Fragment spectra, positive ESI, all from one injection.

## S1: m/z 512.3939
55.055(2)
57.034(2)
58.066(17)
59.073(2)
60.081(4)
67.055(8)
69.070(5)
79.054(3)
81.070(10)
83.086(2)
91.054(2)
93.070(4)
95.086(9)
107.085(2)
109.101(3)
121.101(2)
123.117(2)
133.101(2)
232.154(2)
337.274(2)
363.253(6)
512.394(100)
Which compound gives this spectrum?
Likely formula C29H53NO6 ([M+H]+, ion C29H54NO6+). This scan alone may not settle the call. Estimated probability 0.71. RT 406 s.
Chance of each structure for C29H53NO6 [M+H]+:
  CCCCCCCCCCCCCC(=O)OCCN1C(C)(C)CC(OC(=O)CCC(=O)O)CC1(C)C (in silico): 13%
  other: 87%
Assigned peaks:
  m/z 55.055 C4H7+
  m/z 57.034 C3H5O+
  m/z 58.066 C3H8N+
  m/z 60.081 C3H10N+
  m/z 67.055 C5H7+
  m/z 69.070 C5H9+
  m/z 79.054 C6H7+
  m/z 81.070 C6H9+
  m/z 83.086 C6H11+
  m/z 91.054 C7H7+
  m/z 93.070 C7H9+
  m/z 95.086 C7H11+
  m/z 107.085 C8H11+
  m/z 109.101 C8H13+
  m/z 123.117 C9H15+
  m/z 232.154 C11H22NO4+
  m/z 337.274 C21H37O3+
  m/z 512.394 C29H54NO6+ (precursor)

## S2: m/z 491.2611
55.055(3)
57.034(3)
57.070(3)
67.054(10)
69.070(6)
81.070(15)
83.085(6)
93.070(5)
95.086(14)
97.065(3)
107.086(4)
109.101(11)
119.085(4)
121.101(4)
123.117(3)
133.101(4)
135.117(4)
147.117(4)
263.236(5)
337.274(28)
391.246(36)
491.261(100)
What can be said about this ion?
Best ion formula, uncertain: C25H40NaO8+. Estimated probability 0.55. RT 392 s.
Assigned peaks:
  m/z 55.055 C4H7+
  m/z 57.034 C3H5O+
  m/z 57.070 C4H9+
  m/z 67.054 C5H7+
  m/z 69.070 C5H9+
  m/z 81.070 C6H9+
  m/z 83.085 C6H11+
  m/z 93.070 C7H9+
  m/z 95.086 C7H11+
  m/z 97.065 C6H9O+
  m/z 107.086 C8H11+
  m/z 109.101 C8H13+
  m/z 119.085 C9H11+
  m/z 123.117 C9H15+
  m/z 263.236 C18H31O+
  m/z 337.274 C21H37O3+
  m/z 391.246 C21H36NaO5+
  m/z 491.261 C25H40NaO8+ (precursor)

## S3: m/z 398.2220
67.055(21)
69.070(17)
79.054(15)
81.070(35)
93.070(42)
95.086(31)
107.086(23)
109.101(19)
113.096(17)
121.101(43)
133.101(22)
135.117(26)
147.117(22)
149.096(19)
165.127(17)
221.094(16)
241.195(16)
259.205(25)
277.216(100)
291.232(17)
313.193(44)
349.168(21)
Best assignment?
Small ions: 165.127 C11H17O+, 149.096 C10H13O+, 113.096 C7H13O+, 109.101 C8H13+, 107.086 C8H11+, 95.086 C7H11+, 93.070 C7H9+, 81.070 C6H9+, 79.054 C6H7+, 69.070 C5H9+, 67.055 C5H7+. No confident formula. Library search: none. RT 467 s.

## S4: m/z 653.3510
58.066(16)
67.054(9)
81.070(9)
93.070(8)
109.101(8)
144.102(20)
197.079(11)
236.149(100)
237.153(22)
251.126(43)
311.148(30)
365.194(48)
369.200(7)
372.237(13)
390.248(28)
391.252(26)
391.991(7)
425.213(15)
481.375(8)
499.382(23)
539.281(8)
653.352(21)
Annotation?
Best ion formula, uncertain: C32H54NaO12+. Another ion of the same compound would help confirm this. RT 456 s.

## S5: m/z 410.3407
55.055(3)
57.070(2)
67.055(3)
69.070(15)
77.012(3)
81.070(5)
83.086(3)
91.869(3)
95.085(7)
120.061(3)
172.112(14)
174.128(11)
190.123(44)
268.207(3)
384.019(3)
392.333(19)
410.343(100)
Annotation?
Likely formula C28H43NO ([M+H]+, ion C28H44NO+). Estimated probability 0.78. RT 380 s.
Assigned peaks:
  m/z 55.055 C4H7+
  m/z 57.070 C4H9+
  m/z 67.055 C5H7+
  m/z 69.070 C5H9+
  m/z 81.070 C6H9+
  m/z 83.086 C6H11+
  m/z 95.085 C7H11+
  m/z 172.112 C12H14N+
  m/z 174.128 C12H16N+
  m/z 190.123 C12H16NO+
  m/z 410.343 C28H44NO+ (precursor)

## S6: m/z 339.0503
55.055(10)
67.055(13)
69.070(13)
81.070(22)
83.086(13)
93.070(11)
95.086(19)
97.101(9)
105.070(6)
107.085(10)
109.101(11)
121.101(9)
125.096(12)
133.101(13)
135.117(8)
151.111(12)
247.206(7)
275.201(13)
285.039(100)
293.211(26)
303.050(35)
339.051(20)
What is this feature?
Small ions: 125.096 C8H13O+, 109.101 C8H13+, 107.085 C8H11+, 105.070 C8H9+, 97.101 C7H13+, 95.086 C7H11+, 93.070 C7H9+, 83.086 C6H11+, 81.070 C6H9+, 69.070 C5H9+, 67.055 C5H7+, 55.055 C4H7+. Formula candidates: C10H17N2O7P2+ (86% of fragment height). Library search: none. RT 448 s.

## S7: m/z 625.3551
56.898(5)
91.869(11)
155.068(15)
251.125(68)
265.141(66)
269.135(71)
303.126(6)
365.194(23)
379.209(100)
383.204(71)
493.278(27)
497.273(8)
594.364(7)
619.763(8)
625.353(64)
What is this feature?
Formula candidates: C31H54NaO11+ (82% of fragment height). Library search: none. RT 468 s.

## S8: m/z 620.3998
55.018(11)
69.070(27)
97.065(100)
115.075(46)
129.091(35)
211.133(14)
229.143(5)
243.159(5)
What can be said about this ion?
Formula candidates: C31H58NO11+ (95% of fragment height). Under C31H58NO11+: main product ions: 243.159 C13H23O4+, 229.143 C12H21O4+, 211.133 C12H19O3+, 129.091 C7H13O2+, 115.075 C6H11O2+, 97.065 C6H9O+, 69.070 C5H9+, 55.018 C3H3O+. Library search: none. RT 468 s.

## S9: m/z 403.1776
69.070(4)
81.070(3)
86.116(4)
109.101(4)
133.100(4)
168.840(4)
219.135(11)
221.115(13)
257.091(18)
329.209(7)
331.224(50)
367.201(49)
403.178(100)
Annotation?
Neutral losses: HCl to 367.201. Small ions: 109.101 C8H13+, 81.070 C6H9+, 69.070 C5H9+. No confident formula. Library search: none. RT 467 s.

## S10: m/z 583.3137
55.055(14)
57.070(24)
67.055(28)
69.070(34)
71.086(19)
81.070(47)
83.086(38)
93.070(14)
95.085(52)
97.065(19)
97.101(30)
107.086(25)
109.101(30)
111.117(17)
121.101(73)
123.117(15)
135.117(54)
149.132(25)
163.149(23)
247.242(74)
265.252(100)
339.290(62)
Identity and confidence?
Tentatively the lipid SQMG 18:1 (C27H50O11S, [M+H]+). Estimated probability 0.56. RT 381 s.
Assigned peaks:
  m/z 55.055 C4H7+
  m/z 57.070 C4H9+
  m/z 67.055 C5H7+
  m/z 69.070 C5H9+
  m/z 71.086 C5H11+
  m/z 81.070 C6H9+
  m/z 83.086 C6H11+
  m/z 93.070 C7H9+
  m/z 95.085 C7H11+
  m/z 97.065 C6H9O+
  m/z 97.101 C7H13+
  m/z 107.086 C8H11+
  m/z 109.101 C8H13+
  m/z 111.117 C8H15+
  m/z 123.117 C9H15+
  m/z 149.132 C11H17+
  m/z 163.149 C12H19+
  m/z 247.242 C18H31+
  m/z 265.252 C18H33O+
  m/z 339.290 C21H39O3+

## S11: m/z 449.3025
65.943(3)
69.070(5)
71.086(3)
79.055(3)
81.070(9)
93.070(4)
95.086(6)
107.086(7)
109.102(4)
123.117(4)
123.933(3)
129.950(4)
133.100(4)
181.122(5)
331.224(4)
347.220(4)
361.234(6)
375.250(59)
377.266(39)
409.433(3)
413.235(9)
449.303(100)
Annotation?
Best ion formula, uncertain: C28H42NaO3+. Another ion of the same compound would help confirm this. RT 439 s.

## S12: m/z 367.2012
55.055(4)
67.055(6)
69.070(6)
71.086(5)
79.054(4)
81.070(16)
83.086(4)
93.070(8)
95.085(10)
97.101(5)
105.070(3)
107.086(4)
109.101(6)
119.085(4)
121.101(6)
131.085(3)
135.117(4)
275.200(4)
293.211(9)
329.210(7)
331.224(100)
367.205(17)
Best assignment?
Neutral losses: HCl to 331.224. Small ions: 109.101 C8H13+, 95.085 C7H11+, 93.070 C7H9+, 81.070 C6H9+, 71.086 C5H11+, 69.070 C5H9+, 67.055 C5H7+. No confident formula. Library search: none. RT 436 s.

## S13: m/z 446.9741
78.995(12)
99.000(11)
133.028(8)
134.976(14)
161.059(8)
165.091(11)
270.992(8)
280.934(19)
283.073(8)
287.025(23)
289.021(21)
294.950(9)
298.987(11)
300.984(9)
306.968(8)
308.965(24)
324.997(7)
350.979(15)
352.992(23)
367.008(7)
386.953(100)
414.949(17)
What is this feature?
Neutral losses: CH4O to 414.949, C2H4O2 to 386.953. Small ions: 165.091 C10H13O2+. No confident formula. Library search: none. RT 337 s.

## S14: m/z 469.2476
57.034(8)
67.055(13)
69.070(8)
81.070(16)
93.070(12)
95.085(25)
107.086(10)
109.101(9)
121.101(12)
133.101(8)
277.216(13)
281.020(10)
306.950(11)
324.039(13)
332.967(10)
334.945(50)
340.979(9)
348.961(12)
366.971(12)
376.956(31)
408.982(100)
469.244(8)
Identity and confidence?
Small ions: 109.101 C8H13+, 107.086 C8H11+, 95.085 C7H11+, 93.070 C7H9+, 81.070 C6H9+, 69.070 C5H9+, 67.055 C5H7+, 57.034 C3H5O+. No confident formula. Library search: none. RT 388 s.

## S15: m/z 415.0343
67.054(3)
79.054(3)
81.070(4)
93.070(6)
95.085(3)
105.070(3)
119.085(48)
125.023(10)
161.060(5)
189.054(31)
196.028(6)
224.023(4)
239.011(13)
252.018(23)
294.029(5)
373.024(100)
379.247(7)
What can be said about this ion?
Neutral losses: C2H2O to 373.024. Small ions: 125.023 C6H5O3+, 119.085 C9H11+, 93.070 C7H9+. Formula candidates: C18H17Cl2O7+ (96% of fragment height); C16H17O9P2+ (96% of fragment height); C17H17ClO8P+ (96% of fragment height). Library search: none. RT 342 s.

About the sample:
Source given for the study: environmental samples
Mass spectrometer: Q Exactive
Method: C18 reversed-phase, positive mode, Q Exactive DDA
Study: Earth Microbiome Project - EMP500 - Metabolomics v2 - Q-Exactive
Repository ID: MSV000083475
